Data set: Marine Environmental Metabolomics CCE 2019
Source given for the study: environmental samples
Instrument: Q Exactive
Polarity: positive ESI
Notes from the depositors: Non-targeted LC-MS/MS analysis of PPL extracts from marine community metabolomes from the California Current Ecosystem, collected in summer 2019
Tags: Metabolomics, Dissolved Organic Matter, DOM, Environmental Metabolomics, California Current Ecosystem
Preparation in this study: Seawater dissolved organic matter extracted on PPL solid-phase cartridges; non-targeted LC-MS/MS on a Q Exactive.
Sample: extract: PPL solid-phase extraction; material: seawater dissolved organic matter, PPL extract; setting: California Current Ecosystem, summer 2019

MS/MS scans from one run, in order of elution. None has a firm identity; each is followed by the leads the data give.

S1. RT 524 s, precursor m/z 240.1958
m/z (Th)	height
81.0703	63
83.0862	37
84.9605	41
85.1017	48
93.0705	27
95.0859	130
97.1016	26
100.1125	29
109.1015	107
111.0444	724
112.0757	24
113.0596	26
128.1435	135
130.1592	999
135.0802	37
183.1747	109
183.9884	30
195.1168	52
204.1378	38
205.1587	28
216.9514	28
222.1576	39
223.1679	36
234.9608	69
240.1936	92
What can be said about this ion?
C14H26NO2+; most likely C14H25NO2 as [M+H]+. No structure assigned.
Peak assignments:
81.0703: C6H9+ (loss of C8H17NO2)
85.1017: C6H13+ (loss of C8H13NO2)
95.0859: C7H11+ (loss of C7H15NO2)
109.1015: C8H13+ (loss of C6H13NO2)
111.0444: C6H7O2+ (loss of C8H19N)
128.1435: C8H18N+ (loss of C6H8O2)
130.1592: C8H20N+ (loss of C6H6O2)
183.1747: C12H23O+ (loss of C2H3NO)
Ranked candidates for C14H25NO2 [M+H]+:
[5-[(octylamino)methyl]furan-2-yl]methanol, CCCCCCCCNCc1ccc(CO)o1 (45%)
[5-[(dibutylamino)methyl]furan-2-yl]methanol, CCCCN(CCCC)Cc1ccc(CO)o1 (24%)
[5-[[bis(2-methylpropyl)amino]methyl]furan-2-yl]methanol, CC(C)CN(Cc1ccc(CO)o1)CC(C)C (4%)
not listed (27%)

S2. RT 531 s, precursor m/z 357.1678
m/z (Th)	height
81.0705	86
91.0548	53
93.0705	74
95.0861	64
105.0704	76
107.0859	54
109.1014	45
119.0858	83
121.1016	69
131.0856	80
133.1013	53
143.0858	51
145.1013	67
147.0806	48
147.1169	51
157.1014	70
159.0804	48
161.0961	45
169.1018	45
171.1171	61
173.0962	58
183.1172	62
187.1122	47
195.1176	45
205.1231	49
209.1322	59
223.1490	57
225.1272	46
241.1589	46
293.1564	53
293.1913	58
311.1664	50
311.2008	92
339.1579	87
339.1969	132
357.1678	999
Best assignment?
Ion formula C19H26NaO5+; adduct and structure open. This ion alone may not settle the call.
Peak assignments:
81.0705: C6H9+
91.0548: C7H7+
93.0705: C7H9+
95.0861: C7H11+
105.0704: C8H9+
107.0859: C8H11+
109.1014: C8H13+
119.0858: C9H11+
121.1016: C9H13+
131.0856: C10H11+
143.0858: C11H11+
147.0806: C10H11O+
147.1169: C11H15+
157.1014: C12H13+
159.0804: C11H11O+ (loss of C8H15NaO4)
161.0961: C11H13O+ (loss of C8H13NaO4)
169.1018: C13H13+ (loss of C6H13NaO5)
171.1171: C13H15+ (loss of C6H11NaO5)
173.0962: C12H13O+ (loss of C7H13NaO4)
183.1172: C14H15+ (loss of C5H11NaO5)
187.1122: C13H15O+ (loss of C6H11NaO4)
195.1176: C15H15+ (loss of C4H11NaO5)
205.1231: C13H17O2+ (loss of C6H9NaO3)
209.1322: C16H17+ (loss of C3H9NaO5)
223.1490: C17H19+ (loss of C2H7NaO5)
225.1272: C16H17O+ (loss of C3H9NaO4)
241.1589: C17H21O+ (loss of C2H5NaO4)
339.1579: C19H24NaO4+ (loss of H2O)
357.1678: C19H26NaO5+ precursor

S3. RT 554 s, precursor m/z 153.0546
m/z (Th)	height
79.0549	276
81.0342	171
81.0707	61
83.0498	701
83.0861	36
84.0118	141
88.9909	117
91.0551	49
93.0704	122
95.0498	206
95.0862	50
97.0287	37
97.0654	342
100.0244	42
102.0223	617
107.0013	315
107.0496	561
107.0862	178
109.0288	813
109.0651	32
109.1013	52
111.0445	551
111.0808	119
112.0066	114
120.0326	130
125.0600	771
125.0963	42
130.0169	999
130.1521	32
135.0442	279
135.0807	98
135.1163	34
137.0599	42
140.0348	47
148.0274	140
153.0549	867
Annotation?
C8H9O3+; most likely C8H8O3 as [M+H]+. No structure assigned.
Peak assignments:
79.0549: C6H7+ (loss of C2H2O3)
81.0342: C5H5O+ (loss of C3H4O2)
81.0707: C6H9+ (loss of C2O3)
83.0498: C5H7O+ (loss of C3H2O2)
91.0551: C7H7+ (loss of CH2O3)
95.0498: C6H7O+ (loss of C2H2O2)
97.0654: C6H9O+ (loss of C2O2)
107.0496: C7H7O+ (loss of CH2O2)
109.0288: C6H5O2+ (loss of C2H4O)
111.0445: C6H7O2+ (loss of C2H2O)
125.0600: C7H9O2+ (loss of CO)
135.0442: C8H7O2+ (loss of H2O)
153.0549: C8H9O3+ precursor
Ranked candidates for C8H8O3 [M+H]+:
Tetrahydrophthalic anhydride, O=C1OC(=O)C2CC=CCC12 (9%)
Ortho-Vanillin, COc1cccc(C=O)c1O (4%)
5-(2-oxopropyl)pyran-2-one, CC(=O)Cc1ccc(=O)oc1 (3%)
not listed (84%)

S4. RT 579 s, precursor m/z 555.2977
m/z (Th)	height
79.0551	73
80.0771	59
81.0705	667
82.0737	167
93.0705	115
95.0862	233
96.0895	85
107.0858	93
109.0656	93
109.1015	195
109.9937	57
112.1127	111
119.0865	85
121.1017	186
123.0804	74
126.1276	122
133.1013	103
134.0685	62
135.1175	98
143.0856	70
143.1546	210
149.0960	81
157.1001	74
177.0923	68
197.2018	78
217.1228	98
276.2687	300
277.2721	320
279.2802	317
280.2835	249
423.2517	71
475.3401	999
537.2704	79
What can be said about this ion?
C27H48NaO8S+; most likely C27H48O8S as [M+Na]+. No structure assigned. This ion alone may not settle the call.
Peak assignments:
79.0551: C6H7+
81.0705: C6H9+
93.0705: C7H9+
95.0862: C7H11+
107.0858: C8H11+
109.0656: C7H9O+
109.1015: C8H13+
119.0865: C9H11+
121.1017: C9H13+
123.0804: C8H11O+
135.1175: C10H15+
143.0856: C11H11+
149.0960: C10H13O+
177.0923: C11H13O2+
217.1228: C14H17O2+
475.3401: C27H48NaO5+ (loss of SO3)

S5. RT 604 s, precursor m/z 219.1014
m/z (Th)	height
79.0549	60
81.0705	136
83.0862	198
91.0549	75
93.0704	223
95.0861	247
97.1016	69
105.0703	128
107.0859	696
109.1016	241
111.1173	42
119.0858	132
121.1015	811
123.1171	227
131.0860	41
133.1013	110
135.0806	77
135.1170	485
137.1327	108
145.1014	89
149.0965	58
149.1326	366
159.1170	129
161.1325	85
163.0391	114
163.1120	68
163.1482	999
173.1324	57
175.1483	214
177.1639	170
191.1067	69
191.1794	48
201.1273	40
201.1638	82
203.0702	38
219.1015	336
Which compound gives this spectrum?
Tentative composition C13H15O3+.
Peak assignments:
79.0549: C6H7+ (loss of C7H8O3)
81.0705: C6H9+ (loss of C7H6O3)
83.0862: C6H11+ (loss of C7H4O3)
91.0549: C7H7+ (loss of C6H8O3)
93.0704: C7H9+ (loss of C6H6O3)
95.0861: C7H11+ (loss of C6H4O3)
105.0703: C8H9+ (loss of C5H6O3)
107.0859: C8H11+ (loss of C5H4O3)
119.0858: C9H11+ (loss of C4H4O3)
121.1015: C9H13+ (loss of C4H2O3)
131.0860: C10H11+ (loss of C3H4O3)
135.0806: C9H11O+ (loss of C4H4O2)
135.1170: C10H15+ (loss of C3O3)
149.0965: C10H13O+ (loss of C3H2O2)
163.0391: C9H7O3+ (loss of C4H8)
163.1120: C11H15O+ (loss of C2O2)
191.1067: C12H15O2+ (loss of CO)
219.1015: C13H15O3+ precursor

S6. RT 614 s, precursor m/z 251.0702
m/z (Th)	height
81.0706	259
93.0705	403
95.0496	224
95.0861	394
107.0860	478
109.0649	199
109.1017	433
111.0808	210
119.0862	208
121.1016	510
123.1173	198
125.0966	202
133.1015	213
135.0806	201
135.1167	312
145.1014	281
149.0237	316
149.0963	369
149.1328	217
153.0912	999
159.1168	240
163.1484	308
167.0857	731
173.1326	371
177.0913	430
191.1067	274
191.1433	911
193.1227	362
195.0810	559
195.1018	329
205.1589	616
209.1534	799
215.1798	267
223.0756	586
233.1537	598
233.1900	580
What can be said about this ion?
Tentative composition C16H11O3+. This ion alone may not settle the call. Some main peaks are unassigned, so the spectrum may be mixed.

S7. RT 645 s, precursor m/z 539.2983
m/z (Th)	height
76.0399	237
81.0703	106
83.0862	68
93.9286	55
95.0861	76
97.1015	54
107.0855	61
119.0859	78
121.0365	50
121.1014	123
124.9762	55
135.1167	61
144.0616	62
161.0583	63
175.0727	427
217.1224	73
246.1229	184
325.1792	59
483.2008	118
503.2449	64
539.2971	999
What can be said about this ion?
Tentative composition C30H44NaO7+.
Peak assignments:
81.0703: C6H9+
83.0862: C6H11+
95.0861: C7H11+
97.1015: C7H13+
107.0855: C8H11+
119.0859: C9H11+
121.1014: C9H13+
135.1167: C10H15+
161.0583: C8H10NaO2+
175.0727: C9H12NaO2+
217.1224: C14H17O2+
246.1229: C13H19NaO3+•
325.1792: C19H26NaO3+
539.2971: C30H44NaO7+ precursor

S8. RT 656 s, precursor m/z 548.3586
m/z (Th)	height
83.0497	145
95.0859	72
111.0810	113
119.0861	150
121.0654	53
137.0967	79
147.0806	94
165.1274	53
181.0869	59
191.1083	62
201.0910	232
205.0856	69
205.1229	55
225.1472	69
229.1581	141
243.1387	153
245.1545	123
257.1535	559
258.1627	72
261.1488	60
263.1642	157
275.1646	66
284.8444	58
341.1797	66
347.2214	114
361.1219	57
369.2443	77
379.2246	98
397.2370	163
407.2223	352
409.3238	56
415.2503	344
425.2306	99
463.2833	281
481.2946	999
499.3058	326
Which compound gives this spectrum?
Tentative composition C31H50NO7+.
Peak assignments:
83.0497: C5H7O+
95.0859: C7H11+
111.0810: C7H11O+
119.0861: C9H11+
121.0654: C8H9O+
137.0967: C9H13O+
147.0806: C10H11O+
165.1274: C11H17O+
181.0869: C10H13O3+
201.0910: C13H13O2+
205.0856: C12H13O3+
205.1229: C13H17O2+
243.1387: C16H19O2+
245.1545: C16H21O2+
257.1535: C17H21O2+
261.1488: C16H21O3+
263.1642: C16H23O3+
275.1646: C17H23O3+
369.2443: C24H33O3+ (loss of C7H17NO4)
415.2503: C25H35O5+ (loss of C6H15NO2)
499.3058: C30H43O6+ (loss of CH7NO)
